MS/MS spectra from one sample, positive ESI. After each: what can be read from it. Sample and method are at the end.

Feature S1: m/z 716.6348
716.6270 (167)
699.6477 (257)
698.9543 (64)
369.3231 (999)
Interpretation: Ion formula probably C49H82NO2+. This scan alone may not settle the call. Some main peaks are unassigned, so the spectrum may be mixed. Retention time: 28.5 min.

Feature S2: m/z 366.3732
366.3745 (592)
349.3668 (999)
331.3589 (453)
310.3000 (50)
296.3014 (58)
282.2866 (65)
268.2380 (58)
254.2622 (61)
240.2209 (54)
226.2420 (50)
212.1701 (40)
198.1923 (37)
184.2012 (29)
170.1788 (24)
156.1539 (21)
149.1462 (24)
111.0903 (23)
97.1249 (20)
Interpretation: Composition C24H48NO+; not identified further. This scan alone may not settle the call. Retention time: 16.6 min.

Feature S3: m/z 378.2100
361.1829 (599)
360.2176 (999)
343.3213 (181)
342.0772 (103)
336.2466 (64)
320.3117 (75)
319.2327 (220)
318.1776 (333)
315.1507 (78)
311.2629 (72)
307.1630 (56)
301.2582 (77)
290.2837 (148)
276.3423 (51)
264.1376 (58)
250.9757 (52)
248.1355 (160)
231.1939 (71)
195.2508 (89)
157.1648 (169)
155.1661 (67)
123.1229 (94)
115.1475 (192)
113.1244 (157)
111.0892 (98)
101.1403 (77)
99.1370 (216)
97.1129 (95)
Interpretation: Mass differences fit NH3 to 361.1829. No confident formula. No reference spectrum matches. Retention time: 25.5 min.

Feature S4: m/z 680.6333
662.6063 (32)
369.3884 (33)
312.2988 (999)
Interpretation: Ion formula probably C46H82NO2+. This scan alone may not settle the call. Retention time: 29.4 min.

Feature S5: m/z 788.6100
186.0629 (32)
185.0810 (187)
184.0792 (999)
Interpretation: Ion formula probably C44H85NO8P+. The selected precursor is its M+2 isotope peak. Retention time: 21.3 min.

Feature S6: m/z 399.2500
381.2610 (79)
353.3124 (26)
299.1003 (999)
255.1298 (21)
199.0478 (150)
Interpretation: Composition C18H40O7P+; not identified further. This scan alone may not settle the call. Some main peaks are unassigned, so the spectrum may be mixed. Retention time: 25.8 min.

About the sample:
Source: Homo sapiens
MS platform: LTQ Velos ETD
Run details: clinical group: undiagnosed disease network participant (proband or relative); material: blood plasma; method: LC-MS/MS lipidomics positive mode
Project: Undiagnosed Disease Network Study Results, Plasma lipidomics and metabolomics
